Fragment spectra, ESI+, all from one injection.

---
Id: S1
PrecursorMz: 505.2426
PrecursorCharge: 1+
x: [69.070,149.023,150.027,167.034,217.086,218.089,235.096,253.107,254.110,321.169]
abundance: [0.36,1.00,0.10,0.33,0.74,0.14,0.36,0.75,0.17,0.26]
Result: Ion formula probably C27H37O9+. Confidence 0.64. Observed at 17.5 min.
Fragment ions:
  69.070 C5H9+
  149.023 C8H5O3+
  167.034 C8H7O4+
  217.086 C13H13O3+
  235.096 C13H15O4+
  253.107 C13H17O5+
  321.169 C18H25O5+

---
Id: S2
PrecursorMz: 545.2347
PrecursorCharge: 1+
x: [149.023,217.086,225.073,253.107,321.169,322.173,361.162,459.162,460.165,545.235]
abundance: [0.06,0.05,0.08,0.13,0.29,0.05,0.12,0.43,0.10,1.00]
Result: C27H38NaO10+; most likely C27H38O10 as [M+Na]+. No structure assigned. Confidence 0.88. Observed at 17.5 min.
Fragment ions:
  149.023 C8H5O3+
  217.086 C13H13O3+
  225.073 C9H14NaO5+
  253.107 C13H17O5+
  321.169 C18H25O5+
  361.162 C18H26NaO6+
  459.162 C22H28NaO9+ (C5H10O lost)
  545.235 C27H38NaO10+ precursor

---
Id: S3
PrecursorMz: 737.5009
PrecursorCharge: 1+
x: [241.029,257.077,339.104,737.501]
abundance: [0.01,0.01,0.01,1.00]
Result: Likely PPG (12), CC(O)COC(C)COC(C)COC(C)COC(C)COC(C)COC(C)COC(C)COC(C)COC(C)COC(C)COC(C)CO (C36H74O13, [M+Na]+). Likely class: Organooxygen compounds. Another ion of the same compound would help confirm this. Confidence 0.88. Observed at 17.6 min.

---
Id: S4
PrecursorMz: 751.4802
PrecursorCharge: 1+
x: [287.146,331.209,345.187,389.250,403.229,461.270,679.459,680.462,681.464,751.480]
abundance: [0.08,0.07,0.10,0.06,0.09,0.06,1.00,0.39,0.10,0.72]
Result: C36H72NaO14+; most likely C36H72O14 as [M+Na]+. No structure assigned. Likely class: Organooxygen compounds. Another ion of the same compound would help confirm this. Confidence 0.88. Observed at 17.6 min.
Fragment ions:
  287.146 C12H24NaO6+
  331.209 C15H32NaO6+
  345.187 C15H30NaO7+
  389.250 C18H38NaO7+
  403.229 C18H36NaO8+
  461.270 C21H42NaO9+
  679.459 C33H68NaO12+ (C3H4O2 lost)
  751.480 C36H72NaO14+ precursor

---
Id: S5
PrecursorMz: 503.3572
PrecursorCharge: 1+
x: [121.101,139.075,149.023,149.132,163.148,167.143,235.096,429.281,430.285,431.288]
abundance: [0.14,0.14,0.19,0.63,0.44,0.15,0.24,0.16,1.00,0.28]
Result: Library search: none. No confident formula. By mass alone: 163.148 C12H19+, 149.132 C11H17+, 139.075 C8H11O2+, 121.101 C9H13+. Observed at 17.6 min.

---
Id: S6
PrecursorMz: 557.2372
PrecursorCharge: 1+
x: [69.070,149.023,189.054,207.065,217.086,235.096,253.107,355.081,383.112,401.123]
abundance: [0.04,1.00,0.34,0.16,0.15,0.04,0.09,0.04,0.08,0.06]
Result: Ion formula probably C30H37O10+. Confidence 0.65. Observed at 17.6 min.
Fragment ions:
  149.023 C8H5O3+
  189.054 C11H9O3+
  207.065 C11H11O4+
  217.086 C13H13O3+
  235.096 C13H15O4+
  253.107 C13H17O5+
  355.081 C19H15O7+
  383.112 C21H19O7+
  401.123 C21H21O8+

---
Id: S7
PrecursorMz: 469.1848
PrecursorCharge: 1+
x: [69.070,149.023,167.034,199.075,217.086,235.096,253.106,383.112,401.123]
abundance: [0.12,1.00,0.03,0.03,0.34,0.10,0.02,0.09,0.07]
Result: Ion formula probably C26H29O8+. Confidence 0.58. Observed at 17.7 min.
Fragment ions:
  69.070 C5H9+
  149.023 C8H5O3+
  217.086 C13H13O3+
  235.096 C13H15O4+
  383.112 C21H19O7+ (C5H10O lost)
  401.123 C21H21O8+ (C5H8 lost)

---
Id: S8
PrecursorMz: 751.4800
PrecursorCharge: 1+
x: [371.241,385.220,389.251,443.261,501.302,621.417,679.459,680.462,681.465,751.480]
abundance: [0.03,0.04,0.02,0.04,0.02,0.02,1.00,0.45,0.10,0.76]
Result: C36H72NaO14+; most likely C36H72O14 as [M+Na]+. No structure assigned. Another ion of the same compound would help confirm this. Confidence 0.83. Observed at 17.7 min.
Fragment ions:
  679.459 C33H68NaO12+ (C3H4O2 lost)
  751.480 C36H72NaO14+ precursor

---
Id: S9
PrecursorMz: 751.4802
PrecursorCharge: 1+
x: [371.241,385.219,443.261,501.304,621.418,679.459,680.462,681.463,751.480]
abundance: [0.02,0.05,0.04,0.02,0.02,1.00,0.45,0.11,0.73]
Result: C36H72NaO14+; most likely C36H72O14 as [M+Na]+. No structure assigned. Another ion of the same compound would help confirm this. Confidence 0.77. Observed at 17.7 min.
Fragment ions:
  385.219 C18H34NaO7+
  679.459 C33H68NaO12+ (C3H4O2 lost)
  751.480 C36H72NaO14+ precursor

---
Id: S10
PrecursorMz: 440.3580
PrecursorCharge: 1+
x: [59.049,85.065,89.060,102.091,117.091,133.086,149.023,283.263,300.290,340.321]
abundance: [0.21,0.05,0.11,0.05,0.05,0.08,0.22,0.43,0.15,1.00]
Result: The ion is C22H50NO7+. Likely class: Organooxygen compounds. A better scan would help confirm this. Confidence 0.95. Observed at 17.8 min.
Fragment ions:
  59.049 C3H7O+
  85.065 C5H9O+
  89.060 C4H9O2+
  117.091 C6H13O2+
  133.086 C6H13O3+
  340.321 C21H42NO2+

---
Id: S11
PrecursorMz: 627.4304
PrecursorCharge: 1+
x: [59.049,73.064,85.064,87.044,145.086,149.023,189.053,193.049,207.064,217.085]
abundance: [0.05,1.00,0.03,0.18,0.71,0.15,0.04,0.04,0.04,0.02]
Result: Ion formula probably C31H63O12+. Another ion of the same compound would help confirm this. Confidence 0.75. Observed at 17.9 min.
Fragment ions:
  59.049 C3H7O+
  73.064 C4H9O+
  87.044 C4H7O2+
  145.086 C7H13O3+
  149.023 C8H5O3+
  189.053 C11H9O3+
  193.049 C10H9O4+

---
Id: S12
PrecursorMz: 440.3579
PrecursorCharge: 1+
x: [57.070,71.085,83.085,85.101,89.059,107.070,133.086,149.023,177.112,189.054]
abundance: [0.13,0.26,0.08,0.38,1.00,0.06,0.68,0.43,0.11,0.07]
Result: Tentatively CCCCCCCCCCOCCOCCOCCOCCOCCOCCO or a related isomer (C22H46O7, [M+NH4]+). Likely class: Organooxygen compounds. Confidence 0.52. Observed at 17.9 min.
Chance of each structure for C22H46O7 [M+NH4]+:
  CCCCCCCCCCOCCOCCOCCOCCOCCOCCO, p=47%
  CC(C)CCCCCCCOCCOCCOCCOCCOCCOCCO, p=6%
  not listed, p=47%
Fragment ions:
  57.070 C4H9+
  71.085 C5H11+
  83.085 C6H11+
  85.101 C6H13+
  89.059 C4H9O2+
  107.070 C4H11O3+
  133.086 C6H13O3+
  177.112 C8H17O4+

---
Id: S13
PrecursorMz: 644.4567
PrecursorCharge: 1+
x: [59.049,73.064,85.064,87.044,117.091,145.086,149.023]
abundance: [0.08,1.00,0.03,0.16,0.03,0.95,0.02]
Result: C31H66NO12+; most likely C31H62O12 as [M+NH4]+. No structure assigned. Confidence 0.74. Observed at 18.0 min.
Fragment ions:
  59.049 C3H7O+
  73.064 C4H9O+
  87.044 C4H7O2+
  145.086 C7H13O3+

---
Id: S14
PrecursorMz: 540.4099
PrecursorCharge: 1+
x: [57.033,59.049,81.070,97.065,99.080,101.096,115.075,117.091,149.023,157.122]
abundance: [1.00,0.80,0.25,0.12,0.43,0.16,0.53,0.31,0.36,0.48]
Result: C27H58NO9+; most likely C27H54O9 as [M+NH4]+. No structure assigned. Likely class: Organooxygen compounds. Confidence 0.89. Observed at 18.0 min.
Chance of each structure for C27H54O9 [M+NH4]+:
  C=CCOCC(C)OCC(C)OCC(C)OCC(C)OCC(C)OCC(C)OCC(C)OCC(C)O (in silico), p=19%
  C=CCOC(C)COC(C)COC(C)COC(C)COC(C)COC(C)COC(C)COC(C)CO (in silico), p=3%
  not listed, p=78%
Fragment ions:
  57.033 C3H5O+
  59.049 C3H7O+
  81.070 C6H9+
  97.065 C6H9O+
  99.080 C6H11O+
  101.096 C6H13O+
  115.075 C6H11O2+
  117.091 C6H13O2+
  149.023 C8H5O3+
  157.122 C9H17O2+

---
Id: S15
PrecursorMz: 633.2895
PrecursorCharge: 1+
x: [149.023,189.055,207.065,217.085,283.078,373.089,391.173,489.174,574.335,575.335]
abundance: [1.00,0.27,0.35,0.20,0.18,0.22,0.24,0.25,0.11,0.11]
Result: C33H45O12+; most likely C33H44O12 as [M+H]+. No structure assigned. Another ion of the same compound would help confirm this. Confidence 0.86. Observed at 18.1 min.
Fragment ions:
  149.023 C8H5O3+
  189.055 C11H9O3+
  207.065 C11H11O4+
  217.085 C13H13O3+
  489.174 C25H29O10+

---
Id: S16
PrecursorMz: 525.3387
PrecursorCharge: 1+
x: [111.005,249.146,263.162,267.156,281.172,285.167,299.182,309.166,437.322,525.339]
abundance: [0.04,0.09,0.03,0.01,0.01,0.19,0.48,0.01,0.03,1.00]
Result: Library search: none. Tentative formulas, best first: C27H50NaO8+ (89% of fragment height). Observed at 18.1 min.

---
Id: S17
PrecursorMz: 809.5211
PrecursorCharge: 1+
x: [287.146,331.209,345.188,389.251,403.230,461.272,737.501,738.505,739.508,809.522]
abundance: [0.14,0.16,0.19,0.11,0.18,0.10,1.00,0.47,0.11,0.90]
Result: Ion formula probably C39H78NaO15+. Another ion of the same compound would help confirm this. Confidence 0.65. Observed at 18.2 min.
Fragment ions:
  287.146 C12H24NaO6+
  331.209 C15H32NaO6+
  345.188 C15H30NaO7+
  389.251 C18H38NaO7+
  403.230 C18H36NaO8+
  461.272 C21H42NaO9+
  809.522 C39H78NaO15+ precursor

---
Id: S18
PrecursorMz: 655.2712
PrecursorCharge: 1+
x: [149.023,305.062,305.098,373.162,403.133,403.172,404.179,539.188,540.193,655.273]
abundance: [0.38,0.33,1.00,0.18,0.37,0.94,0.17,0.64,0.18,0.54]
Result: C33H44NaO12+; most likely C33H44O12 as [M+Na]+. No structure assigned. Confidence 0.93. Observed at 18.2 min.
Fragment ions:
  149.023 C8H5O3+
  305.062 C13H14NaO7+
  373.162 C19H26NaO6+
  403.172 C20H28NaO7+
  404.179 C20H29NaO7+•
  539.188 C27H32NaO10+
  655.273 C33H44NaO12+ precursor

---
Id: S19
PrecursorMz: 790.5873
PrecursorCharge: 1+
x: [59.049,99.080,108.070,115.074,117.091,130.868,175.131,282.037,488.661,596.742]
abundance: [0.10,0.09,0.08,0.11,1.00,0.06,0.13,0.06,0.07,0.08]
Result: Tentatively CC(O)COC(C)COC(C)COC(C)COC(C)COC(C)COC(C)COC(C)COC(C)COC(C)COC(C)COC(C)COC(C)CO (C39H80O14, [M+NH4]+). A better scan would help confirm this. Confidence 0.66. Observed at 18.2 min.
Chance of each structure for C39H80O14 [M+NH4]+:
  CC(O)COC(C)COC(C)COC(C)COC(C)COC(C)COC(C)COC(C)COC(C)COC(C)COC(C)COC(C)COC(C)CO, p=66%
  not listed, p=34%
Fragment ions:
  59.049 C3H7O+
  99.080 C6H11O+
  115.074 C6H11O2+
  117.091 C6H13O2+

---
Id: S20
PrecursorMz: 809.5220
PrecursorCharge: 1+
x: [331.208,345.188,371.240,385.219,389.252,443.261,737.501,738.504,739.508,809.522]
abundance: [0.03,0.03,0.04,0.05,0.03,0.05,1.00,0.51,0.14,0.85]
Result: C39H78NaO15+; most likely C39H78O15 as [M+Na]+. No structure assigned. Another ion of the same compound would help confirm this. Confidence 0.72. Observed at 18.3 min.
Fragment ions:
  385.219 C18H34NaO7+
  443.261 C21H40NaO8+
  737.501 C36H74NaO13+ (C3H4O2 lost)
  809.522 C39H78NaO15+ precursor

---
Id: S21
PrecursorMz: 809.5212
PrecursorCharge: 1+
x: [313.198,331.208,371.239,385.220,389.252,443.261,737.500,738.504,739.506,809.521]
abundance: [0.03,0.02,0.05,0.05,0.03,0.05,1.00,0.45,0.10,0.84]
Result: Ion formula probably C39H78NaO15+. Another ion of the same compound would help confirm this. Confidence 0.73. Observed at 18.3 min.
Fragment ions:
  385.220 C18H34NaO7+
  443.261 C21H40NaO8+
  737.500 C36H74NaO13+ (C3H4O2 lost)
  809.521 C39H78NaO15+ precursor

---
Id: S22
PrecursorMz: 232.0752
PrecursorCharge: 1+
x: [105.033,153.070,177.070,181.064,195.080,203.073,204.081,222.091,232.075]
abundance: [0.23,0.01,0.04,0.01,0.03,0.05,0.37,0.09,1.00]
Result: Likely 2-Cyano-3,3-diphenylacrylic acid, N#CC(C(=O)O)=C(c1ccccc1)c1ccccc1 (C16H11NO2, [M+H-H2O]+). Likely class: Benzene and substituted derivatives. Confidence 0.80. Observed at 18.4 min.
Chance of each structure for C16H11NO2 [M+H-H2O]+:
  2-Cyano-3,3-diphenylacrylic acid, N#CC(C(=O)O)=C(c1ccccc1)c1ccccc1, p=80%
  not listed, p=20%
Fragment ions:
  105.033 C7H5O+
  177.070 C14H9+ (C2HNO lost)
  203.073 C15H9N+•
  204.081 C15H10N+ (CO lost)
  232.075 C16H10NO+ precursor

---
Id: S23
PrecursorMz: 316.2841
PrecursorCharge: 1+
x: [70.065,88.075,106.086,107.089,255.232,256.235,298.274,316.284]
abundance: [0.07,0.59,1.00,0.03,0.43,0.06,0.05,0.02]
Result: [M+H]+ of C18H37NO3; probably N,N-bis(2-hydroxyethyl)tetradecanamide, CCCCCCCCCCCCCC(=O)N(CCO)CCO or a near isomer. Likely class: Fatty Acyls. Confidence 0.73. Observed at 18.5 min.
Chance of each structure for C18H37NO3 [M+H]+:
  N,N-bis(2-hydroxyethyl)tetradecanamide, CCCCCCCCCCCCCC(=O)N(CCO)CCO, p=73%
  not listed, p=27%
Fragment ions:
  70.065 C4H8N+
  88.075 C4H10NO+
  106.086 C4H12NO2+
  255.232 C16H31O2+ (C2H7NO lost)
  298.274 C18H36NO2+ (H2O lost)
  316.284 C18H38NO3+ precursor

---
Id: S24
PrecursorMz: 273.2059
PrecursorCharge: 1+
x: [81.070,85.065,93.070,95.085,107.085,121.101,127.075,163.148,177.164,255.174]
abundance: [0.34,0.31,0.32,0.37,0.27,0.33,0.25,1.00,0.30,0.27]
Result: C15H29O4+; most likely C15H28O4 as [M+H]+. No structure assigned. Confidence 0.78. Observed at 19.0 min.
Fragment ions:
  81.070 C6H9+
  85.065 C5H9O+
  93.070 C7H9+
  95.085 C7H11+
  107.085 C8H11+
  121.101 C9H13+
  127.075 C7H11O2+
  163.148 C12H19+
  177.164 C13H21+ (C2H8O4 lost)

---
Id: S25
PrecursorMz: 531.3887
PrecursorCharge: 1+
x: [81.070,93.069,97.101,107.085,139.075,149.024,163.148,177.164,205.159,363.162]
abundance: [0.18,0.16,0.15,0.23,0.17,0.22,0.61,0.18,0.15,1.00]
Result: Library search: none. No confident formula. By mass alone: 163.148 C12H19+, 139.075 C8H11O2+, 107.085 C8H11+, 97.101 C7H13+, 93.069 C7H9+, 81.070 C6H9+. Observed at 19.0 min.

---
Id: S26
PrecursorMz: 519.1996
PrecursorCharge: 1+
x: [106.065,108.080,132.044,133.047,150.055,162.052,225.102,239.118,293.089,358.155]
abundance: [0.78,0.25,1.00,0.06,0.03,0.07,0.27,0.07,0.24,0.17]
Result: C29H26F3N4O2+; most likely C29H25F3N4O2 as [M+H]+. No structure assigned. Likely class: Benzene and substituted derivatives. Confidence 0.85. Observed at 19.0 min.
Fragment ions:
  106.065 C7H8N+
  108.080 C7H10N+
  132.044 C8H6NO+
  162.052 C7H7F3N+
  293.089 C15H12F3N2O+
  358.155 C22H20N3O2+

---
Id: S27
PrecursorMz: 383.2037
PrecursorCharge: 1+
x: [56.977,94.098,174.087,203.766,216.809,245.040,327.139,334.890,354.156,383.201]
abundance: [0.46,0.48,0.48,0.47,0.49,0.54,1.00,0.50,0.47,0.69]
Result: The ion is C18H32NaO7+. A better scan would help confirm this. Much of the strong signal is not assigned to this ion. Observed at 19.1 min.

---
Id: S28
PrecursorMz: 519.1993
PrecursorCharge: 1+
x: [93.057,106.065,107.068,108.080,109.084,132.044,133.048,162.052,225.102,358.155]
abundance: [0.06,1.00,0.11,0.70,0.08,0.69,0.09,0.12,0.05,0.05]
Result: C29H26F3N4O2+; most likely C29H25F3N4O2 as [M+H]+. No structure assigned. Likely class: Benzene and substituted derivatives. Confidence 0.86. Observed at 19.2 min.
Fragment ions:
  106.065 C7H8N+
  108.080 C7H10N+
  132.044 C8H6NO+
  162.052 C7H7F3N+
  225.102 C14H13N2O+
  358.155 C22H20N3O2+

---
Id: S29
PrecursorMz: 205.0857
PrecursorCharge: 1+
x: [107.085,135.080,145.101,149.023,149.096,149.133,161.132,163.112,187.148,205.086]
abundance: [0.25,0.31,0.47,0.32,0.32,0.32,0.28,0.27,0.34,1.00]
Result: Ion formula probably C12H13O3+. Confidence 0.86. Observed at 19.3 min.
Fragment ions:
  107.085 C8H11+ (C4H2O3 lost)
  135.080 C9H11O+ (C3H2O2 lost)
  149.023 C8H5O3+ (C4H8 lost)
  149.096 C10H13O+ (C2O2 lost)
  205.086 C12H13O3+ precursor

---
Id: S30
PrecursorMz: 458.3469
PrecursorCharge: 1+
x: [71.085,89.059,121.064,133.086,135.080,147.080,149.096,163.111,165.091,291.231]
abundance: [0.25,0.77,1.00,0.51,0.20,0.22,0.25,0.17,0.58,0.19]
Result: Tentatively CCCCCCCCCc1ccc(OCCOCCOCCOCCOCCO)cc1 or a related isomer (C25H44O6, [M+NH4]+). Likely class: Benzene and substituted derivatives. Confidence 0.51. Observed at 19.6 min.
Chance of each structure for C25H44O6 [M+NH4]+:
  CCCCCCCCCc1ccc(OCCOCCOCCOCCOCCO)cc1, p=17%
  CCCCCCC(C)(C)c1ccc(OCCOCCOCCOCCOCCO)cc1, p=13%
  not listed, p=70%
Fragment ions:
  71.085 C5H11+
  121.064 C8H9O+
  135.080 C9H11O+
  147.080 C10H11O+
  149.096 C10H13O+
  163.111 C11H15O+
  165.091 C10H13O2+

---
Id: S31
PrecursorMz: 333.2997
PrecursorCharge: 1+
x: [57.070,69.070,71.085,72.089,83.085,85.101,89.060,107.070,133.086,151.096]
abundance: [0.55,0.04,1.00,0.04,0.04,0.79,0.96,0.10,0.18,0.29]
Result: Tentatively 2-[2-(2-tridecoxyethoxy)ethoxy]ethanol, CCCCCCCCCCCCCOCCOCCOCCO or a related isomer (C19H40O4, [M+H]+). Likely class: Organooxygen compounds. Confidence 0.64. Observed at 19.6 min.
Chance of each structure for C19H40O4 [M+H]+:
  2-[2-(2-tridecoxyethoxy)ethoxy]ethanol, CCCCCCCCCCCCCOCCOCCOCCO, p=64%
  2-[2-[2-(11-methyldodecoxy)ethoxy]ethoxy]ethanol, CC(C)CCCCCCCCCCOCCOCCOCCO, p=4%
  not listed, p=32%
Fragment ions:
  57.070 C4H9+
  71.085 C5H11+
  85.101 C6H13+
  107.070 C4H11O3+
  151.096 C6H15O4+

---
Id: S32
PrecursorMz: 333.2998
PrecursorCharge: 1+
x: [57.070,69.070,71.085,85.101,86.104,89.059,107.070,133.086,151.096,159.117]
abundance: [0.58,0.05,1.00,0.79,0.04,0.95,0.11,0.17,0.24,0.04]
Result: Tentatively 2-[2-(2-tridecoxyethoxy)ethoxy]ethanol, CCCCCCCCCCCCCOCCOCCOCCO or a related isomer (C19H40O4, [M+H]+). Likely class: Organooxygen compounds. Confidence 0.64. Observed at 19.6 min.
Chance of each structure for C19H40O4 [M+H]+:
  2-[2-(2-tridecoxyethoxy)ethoxy]ethanol, CCCCCCCCCCCCCOCCOCCOCCO, p=64%
  2-[2-[2-(11-methyldodecoxy)ethoxy]ethoxy]ethanol, CC(C)CCCCCCCCCCOCCOCCOCCO, p=4%
  not listed, p=32%
Fragment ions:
  57.070 C4H9+
  69.070 C5H9+
  71.085 C5H11+
  85.101 C6H13+
  107.070 C4H11O3+
  151.096 C6H15O4+

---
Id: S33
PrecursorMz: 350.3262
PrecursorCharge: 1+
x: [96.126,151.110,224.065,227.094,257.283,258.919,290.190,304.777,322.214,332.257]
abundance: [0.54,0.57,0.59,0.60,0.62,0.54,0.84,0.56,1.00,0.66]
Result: Ion formula probably C19H44NO4+. A better scan would help confirm this. Observed at 19.7 min.

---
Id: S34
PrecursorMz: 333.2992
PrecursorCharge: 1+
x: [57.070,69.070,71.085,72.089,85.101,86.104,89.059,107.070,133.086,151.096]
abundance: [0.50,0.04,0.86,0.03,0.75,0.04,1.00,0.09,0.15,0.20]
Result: Tentatively 2-[2-(2-tridecoxyethoxy)ethoxy]ethanol, CCCCCCCCCCCCCOCCOCCOCCO or a related isomer (C19H40O4, [M+H]+). Likely class: Organooxygen compounds. Confidence 0.65. Observed at 19.8 min.
Chance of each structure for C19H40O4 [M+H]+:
  2-[2-(2-tridecoxyethoxy)ethoxy]ethanol, CCCCCCCCCCCCCOCCOCCOCCO, p=65%
  2-[2-[2-(11-methyldodecoxy)ethoxy]ethoxy]ethanol, CC(C)CCCCCCCCCCOCCOCCOCCO, p=4%
  not listed, p=31%
Fragment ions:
  57.070 C4H9+
  71.085 C5H11+
  85.101 C6H13+
  107.070 C4H11O3+
  151.096 C6H15O4+

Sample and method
Source given for the study: environmental samples
Instrument: Q Exactive
Preparation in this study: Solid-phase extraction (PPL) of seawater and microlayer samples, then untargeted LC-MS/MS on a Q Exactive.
Extract: solid-phase extraction (PPL)
Setting: seaspray mesocosm
Material: filter
Study: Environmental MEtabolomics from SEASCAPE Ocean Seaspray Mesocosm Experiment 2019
